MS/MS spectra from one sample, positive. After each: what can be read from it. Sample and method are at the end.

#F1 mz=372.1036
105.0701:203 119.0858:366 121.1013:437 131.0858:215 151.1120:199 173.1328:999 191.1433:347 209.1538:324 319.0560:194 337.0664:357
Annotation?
Neutral losses: H2O + NH3 to 337.0664. Small ions: 151.1120 C10H15O+, 131.0858 C10H11+, 121.1013 C9H13+, 119.0858 C9H11+, 105.0701 C8H9+. RT = 8.7 min

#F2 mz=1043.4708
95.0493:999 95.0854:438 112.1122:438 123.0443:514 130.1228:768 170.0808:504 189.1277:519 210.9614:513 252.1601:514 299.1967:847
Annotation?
Small ions: 130.1228 C7H16NO+, 123.0443 C7H7O2+, 112.1122 C7H14N+, 95.0854 C7H11+, 95.0493 C6H7O+. RT = 8.7 min

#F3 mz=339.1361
107.0857:136[C8H11+] 151.0756:665[C9H11O2+ loss of C9H13ClO2] 171.0807:129[C12H11O+ loss of C6H13ClO3] 177.0547:265[C10H9O3+ loss of C8H15ClO] 177.0913:141[C11H13O2+ loss of C7H11ClO2] 219.1019:579[C13H15O3+ loss of C5H9ClO] 243.1384:999[C16H19O2+ loss of C2H5ClO2] 245.1176:197[C15H17O3+ loss of C3H7ClO] 261.1489:360[C16H21O3+ loss of C2H3ClO] 303.1597:573[C18H23O4+ loss of HCl]
What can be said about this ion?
Tentative composition C18H24ClO4+. Another ion of the same compound would help confirm this. Estimated probability 0.71. RT = 8.7 min

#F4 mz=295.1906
81.0702:176[C6H9+] 97.0649:203[C6H9O+ loss of C11H18O3] 107.0857:190[C8H11+ loss of C9H16O4] 111.0442:186[C6H7O2+ loss of C11H20O2] 121.1013:194[C9H13+ loss of C8H14O4] 137.0600:999[C8H9O2+ loss of C9H18O2] 172.1418:328 231.1747:213[C16H23O+ loss of CH2O2 + H2O] 277.1805:584[C17H25O3+ loss of H2O] 295.1917:221[C17H27O4+ (precursor)]
Annotation?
Ion C17H27O4+, likely [M+H]+ of C17H26O4; structure open. Estimated probability 0.73. RT = 8.8 min

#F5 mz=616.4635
99.0804:48[C6H11O+] 100.1122:79 115.0755:155[C6H11O2+] 117.0911:999[C6H13O2+] 144.1020:81 175.1331:383[C9H19O3+] 233.1749:144[C12H25O4+] 236.1493:209[C10H22NO5+] 470.3482:292 488.3586:890
Annotation?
Tentative composition C30H66NO11+. Estimated probability 0.82. RT = 8.9 min

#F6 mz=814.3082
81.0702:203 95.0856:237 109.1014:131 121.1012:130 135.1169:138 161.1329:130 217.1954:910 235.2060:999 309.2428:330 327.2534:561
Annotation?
Small ions: 161.1329 C12H17+, 135.1169 C10H15+, 121.1012 C9H13+, 109.1014 C8H13+, 95.0856 C7H11+, 81.0702 C6H9+. RT = 8.9 min

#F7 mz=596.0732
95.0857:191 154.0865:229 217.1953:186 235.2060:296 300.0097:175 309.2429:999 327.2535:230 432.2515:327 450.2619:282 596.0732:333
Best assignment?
Small ions: 154.0865 C8H12NO2+, 95.0857 C7H11+. RT = 8.9 min

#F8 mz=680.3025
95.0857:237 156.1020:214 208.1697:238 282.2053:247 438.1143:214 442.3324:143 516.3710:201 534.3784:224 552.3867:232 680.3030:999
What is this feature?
Small ions: 156.1020 C8H14NO2+, 95.0857 C7H11+. RT = 8.9 min

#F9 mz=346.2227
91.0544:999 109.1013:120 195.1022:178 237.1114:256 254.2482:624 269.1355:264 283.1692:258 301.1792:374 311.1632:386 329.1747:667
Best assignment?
Tentative composition C17H32NO6+. RT = 9.0 min

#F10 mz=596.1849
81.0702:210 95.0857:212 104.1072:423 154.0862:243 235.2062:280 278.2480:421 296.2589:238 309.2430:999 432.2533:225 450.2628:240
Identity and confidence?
Small ions: 154.0862 C8H12NO2+, 104.1072 C5H14NO+, 95.0857 C7H11+, 81.0702 C6H9+. RT = 9.0 min

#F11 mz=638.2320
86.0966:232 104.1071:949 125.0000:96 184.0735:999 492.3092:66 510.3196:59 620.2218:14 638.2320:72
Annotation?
Small ions: 104.1071 C5H14NO+, 86.0966 C5H12N+. RT = 9.0 min

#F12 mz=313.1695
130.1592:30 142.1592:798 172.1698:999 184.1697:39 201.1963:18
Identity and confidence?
Ranked ion formulas (unconfirmed): C14H25N4O2S+ 0.74. Top candidate: [M+H]+ of C14H24N4O2S. Under C14H25N4O2S+: assigned ions: 172.1698 C10H22NO+, 142.1592 C9H20N+. RT = 9.1 min

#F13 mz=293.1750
85.0650:365[C5H9O+] 119.0857:183[C9H11+ loss of C8H14O4] 181.0500:260[C9H9O4+ loss of C8H16] 191.1070:209[C12H15O2+ loss of C5H10O2] 209.1175:681[C12H17O3+ loss of C5H8O] 237.1124:999[C13H17O4+ loss of C4H8] 248.9775:555 275.1647:167[C17H23O3+ loss of H2O] 275.2007:324 293.1749:240[C17H25O4+ (precursor)]
What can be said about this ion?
Ion C17H25O4+, likely [M+H]+ of C17H24O4; structure open. Estimated probability 0.87. RT = 9.2 min

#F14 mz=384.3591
83.0606:72[C4H7N2+] 128.1436:190[C8H18N+] 130.1593:75[C8H20N+] 142.1592:63[C9H20N+] 172.1701:67[C10H22NO+] 184.1700:88[C11H22NO+] 213.1965:999[C12H25N2O+ loss of C10H21NO] 349.2025:64 367.1718:52 384.3591:959[C22H46N3O2+ (precursor)]
Identity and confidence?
Tentative composition C22H46N3O2+. Another ion of the same compound would help confirm this. Estimated probability 0.58. RT = 9.2 min

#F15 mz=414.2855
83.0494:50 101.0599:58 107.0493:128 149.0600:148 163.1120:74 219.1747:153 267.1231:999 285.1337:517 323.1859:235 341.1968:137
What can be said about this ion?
The ion is C22H40NO6+. Much of the strong signal is not assigned to this ion. RT = 9.2 min

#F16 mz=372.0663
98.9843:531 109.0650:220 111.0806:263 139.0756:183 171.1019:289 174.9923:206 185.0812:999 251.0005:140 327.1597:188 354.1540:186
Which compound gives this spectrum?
Small ions: 171.1019 C9H15O3+, 139.0756 C8H11O2+, 111.0806 C7H11O+, 109.0650 C7H9O+. RT = 9.3 min

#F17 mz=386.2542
95.0858:864[C7H11+] 101.0598:761[C5H9O2+] 121.1012:907[C9H13+] 145.1016:809[C11H13+] 149.0960:812[C10H13O+] 191.1075:764[C12H15O2+ loss of C8H21NO4] 291.1592:999[C17H23O4+ loss of C3H13NO2] 311.1895:880 337.1640:842 368.1859:867
Identity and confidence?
Tentative composition C20H36NO6+. Estimated probability 0.81. RT = 9.3 min

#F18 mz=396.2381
107.0857:653[C8H11+] 173.0964:512[C12H13O+] 191.1067:441[C12H15O2+] 216.1149:510[C14H16O2+•] 234.1255:999[C14H18O3+•] 301.1802:471[C19H25O3+ loss of C2H9NO3] 329.1746:539[C20H25O4+ loss of CH9NO2] 347.1859:582[C20H27O5+ loss of CH7NO] 361.0299:780 361.2014:655[C21H29O5+ loss of H2O + NH3]
Best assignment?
Ion C21H34NO6+, likely [M+NH4]+ of C21H30O6; structure open. Estimated probability 0.70. RT = 9.3 min.
Ranked candidates for C21H30O6 [M+NH4]+: Nigakilactone a, COC1=CC(C)C2CC3OC(=O)CC4C(C)C(O)C(O)C(C2(C)C1=O)C34C, p=0.04 | COC1OC(O)C23C(CCC(C)(C)C12)OC(=O)C12CC(CCC13)C(C)C2=O, p=0.04 | C=C1C2CCC3C(C2)(C(=O)OC2CCC(C)(C)C4C(OC)OC(O)C243)C1O, p=0.04 | something else, p=0.88

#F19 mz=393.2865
111.0441:86[C6H7O2+] 126.0527:90 143.0704:77[C7H11O3+] 161.0813:52 215.1277:84 216.1316:129 290.2456:81 302.1863:56 335.3036:112 376.2599:999[C21H34N3O3+ loss of NH3]
Annotation?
Tentative composition C21H37N4O3+. Estimated probability 0.61. RT = 9.4 min.
Ranked candidates for C21H33N3O3 [M+NH4]+: CC(C)(C)C(=O)Nc1cc(NC(=O)C(C)(C)C)cc(NC(=O)C(C)(C)C)c1, p=0.43 | something else, p=0.57

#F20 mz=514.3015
83.0494:238[C5H7O+] 107.0493:172[C7H7O+] 163.1119:292[C11H15O+] 219.0866:708[C9H15O6+] 219.1747:275[C15H23O+] 267.1230:970[C14H19O5+] 285.1336:186[C14H21O6+] 323.1858:460[C18H27O5+ loss of C8H17NO4] 367.1393:943 423.2017:999
Identity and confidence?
Ion C26H44NO9+, likely [M+NH4]+ of C26H40O9; structure open. Class: Benzene and substituted derivatives. Estimated probability 0.97. RT = 9.4 min.
Ranked candidates for C26H40O9 [M+NH4]+: CC(C)(C)c1cc(CCC(=O)OCC(CO)(CO)COC(=O)CCC(=O)O)cc(C(C)(C)C)c1O (in silico), p=0.17 | something else, p=0.83

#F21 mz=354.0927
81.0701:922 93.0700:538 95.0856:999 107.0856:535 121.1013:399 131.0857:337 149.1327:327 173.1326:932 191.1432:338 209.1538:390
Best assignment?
Small ions: 149.1327 C11H17+, 131.0857 C10H11+, 121.1013 C9H13+, 107.0856 C8H11+, 95.0856 C7H11+, 93.0700 C7H9+, 81.0701 C6H9+. Ranked ion formulas (unconfirmed): C17H21ClNO3S+ 0.44. RT = 9.5 min

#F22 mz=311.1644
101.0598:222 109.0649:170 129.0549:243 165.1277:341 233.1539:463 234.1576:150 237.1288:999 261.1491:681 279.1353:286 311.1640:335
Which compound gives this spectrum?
The ion is C20H23O3+. RT = 9.6 min

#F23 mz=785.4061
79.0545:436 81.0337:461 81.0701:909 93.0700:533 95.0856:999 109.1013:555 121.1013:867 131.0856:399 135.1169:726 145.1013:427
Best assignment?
Small ions: 145.1013 C11H13+, 135.1169 C10H15+, 131.0856 C10H11+, 121.1013 C9H13+, 109.1013 C8H13+, 95.0856 C7H11+, 93.0700 C7H9+, 81.0701 C6H9+, 81.0337 C5H5O+, 79.0545 C6H7+. RT = 9.6 min

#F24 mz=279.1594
149.0237:610[C8H5O3+ loss of C8H18O] 159.1171:424[C12H15+ loss of C4H8O4] 173.1326:237[C13H17+ loss of C3H6O4] 203.1429:293[C14H19O+ loss of C2H4O3] 215.1799:292 219.1383:999[C14H19O2+ loss of C2H4O2] 247.1334:333[C15H19O3+ loss of CH4O] 261.1494:333[C16H21O3+ loss of H2O] 261.1851:710 279.1607:258[C16H23O4+ (precursor)]
What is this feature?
Ion C16H23O4+, likely [M+H]+ of C16H22O4; structure open. Estimated probability 0.84. RT = 9.6 min

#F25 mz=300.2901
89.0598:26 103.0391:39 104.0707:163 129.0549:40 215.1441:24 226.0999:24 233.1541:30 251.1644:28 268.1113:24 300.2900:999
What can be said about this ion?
Tentative composition C18H38NO2+. RT = 9.7 min

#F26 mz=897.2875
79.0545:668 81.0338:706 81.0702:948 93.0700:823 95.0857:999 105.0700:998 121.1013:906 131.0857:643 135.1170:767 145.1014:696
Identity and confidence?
Small ions: 145.1014 C11H13+, 135.1170 C10H15+, 131.0857 C10H11+, 121.1013 C9H13+, 105.0700 C8H9+, 95.0857 C7H11+, 93.0700 C7H9+, 81.0702 C6H9+, 81.0338 C5H5O+, 79.0545 C6H7+. RT = 9.7 min

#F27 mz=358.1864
95.0858:26 99.0442:999[C5H7O2+] 149.0964:50[C10H13O+] 171.1579:24 212.1648:43[C12H22NO2+ loss of C5H6O5] 213.1683:66 225.1122:53[C12H17O4+ loss of C5H11NO3] 269.1386:146[C14H21O5+ loss of C3H7NO2] 312.3095:119 340.3047:50
What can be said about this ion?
Ion C17H28NO7+, likely [M+NH4]+ of C17H24O7; structure open. Estimated probability 0.88. RT = 9.7 min

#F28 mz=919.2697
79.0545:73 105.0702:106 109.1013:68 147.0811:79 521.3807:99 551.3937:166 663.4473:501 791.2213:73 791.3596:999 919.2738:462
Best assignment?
Small ions: 109.1013 C8H13+, 105.0702 C8H9+, 79.0545 C6H7+. RT = 9.7 min

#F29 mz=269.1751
95.0858:142[C7H11+ loss of C8H14O4] 109.1014:296[C8H13+ loss of C7H12O4] 135.0806:206[C9H11O+ loss of C6H14O3] 139.0756:151[C8H11O2+ loss of C7H14O2] 149.1328:147[C11H17+ loss of C4H8O4] 151.1481:144[C11H19+ loss of C4H6O4] 191.1432:108[C13H19O+ loss of C2H6O3] 195.1381:999[C12H19O2+ loss of C3H6O2] 237.1489:134[C14H21O3+ loss of CH4O] 255.1594:120[C14H23O4+ loss of CH2]
What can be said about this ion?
Ion C15H25O4+, likely [M+H]+ of C15H24O4; structure open. Estimated probability 0.89. RT = 9.8 min

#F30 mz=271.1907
81.0702:174[C6H9+ loss of C9H18O4] 85.0650:176[C5H9O+ loss of C10H18O3] 99.0442:999[C5H7O2+ loss of C10H20O2] 111.0806:224[C7H11O+ loss of C8H16O3] 121.1013:264[C9H13+ loss of C6H14O4] 161.1327:273[C12H17+ loss of C3H10O4] 179.1433:358[C12H19O+ loss of C3H8O3] 207.1383:241[C13H19O2+ loss of C2H8O2] 217.1437:224[C11H21O4+ loss of C4H6] 239.1645:690[C14H23O3+ loss of CH4O]
Identity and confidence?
Ion C15H27O4+, likely [M+H]+ of C15H26O4; structure open. Estimated probability 0.88. RT = 9.8 min

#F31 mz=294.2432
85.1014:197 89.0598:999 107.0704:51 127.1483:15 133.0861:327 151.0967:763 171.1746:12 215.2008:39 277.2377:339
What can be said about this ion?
Tentative composition C18H32NO2+. This scan alone may not settle the call. RT = 9.9 min

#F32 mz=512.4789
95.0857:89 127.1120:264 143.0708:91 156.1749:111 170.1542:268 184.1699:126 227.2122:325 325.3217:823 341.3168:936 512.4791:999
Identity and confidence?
Ranked ion formulas (unconfirmed): C30H62N3O3+ 0.63. Top candidate: [M+H]+ of C30H61N3O3. Under C30H62N3O3+: peaks explained: 341.3168 C20H41N2O2+, 325.3217 C20H41N2O+, 227.2122 C13H27N2O+, 184.1699 C11H22NO+, 170.1542 C10H20NO+, 156.1749 C10H22N+, 143.0708 C7H11O3+, 127.1120 C8H15O+, 95.0857 C7H11+. RT = 9.9 min

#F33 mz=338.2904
85.1014:179[C6H13+] 89.0599:999 133.0861:444 177.1123:92 195.1230:483[C8H19O5+ loss of C9H21N] 219.1382:128 275.2015:114 289.1801:89 303.1960:135 321.2657:453
What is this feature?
[M+NH4]+ of C17H36O5; a weak lead is 2-[2-[2-(2-nonoxyethoxy)ethoxy]ethoxy]ethanol, CCCCCCCCCOCCOCCOCCOCCO or something close to it. Class: Organooxygen compounds. Estimated probability 0.51. RT = 9.9 min.
Ranked candidates for C17H36O5 [M+NH4]+: 2-[2-[2-(2-nonoxyethoxy)ethoxy]ethoxy]ethanol, CCCCCCCCCOCCOCCOCCOCCO, p=0.34 | something else, p=0.66

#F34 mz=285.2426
81.0701:310[C6H9+] 95.0856:456[C7H11+ loss of C10H22O3] 109.1014:409[C8H13+ loss of C9H20O3] 133.1011:224[C10H13+ loss of C7H20O3] 169.0860:240 179.1070:234 189.1638:221[C14H21+ loss of C3H12O3] 225.1280:333 240.2322:289 285.2427:999[C17H33O3+ (precursor)]
Identity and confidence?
Tentatively the lipid MG 14:0 (C17H34O4, [M+H-H2O]+). This scan alone may not settle the call. Estimated probability 0.64. RT = 9.9 min

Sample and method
Source given for the study: Ocean Environmental Samples
Acquired on: Q Exactive
Method: Q Exactive LC-MS
Study: 220420 PlumesBlooms EnvMetabOrbi
Repository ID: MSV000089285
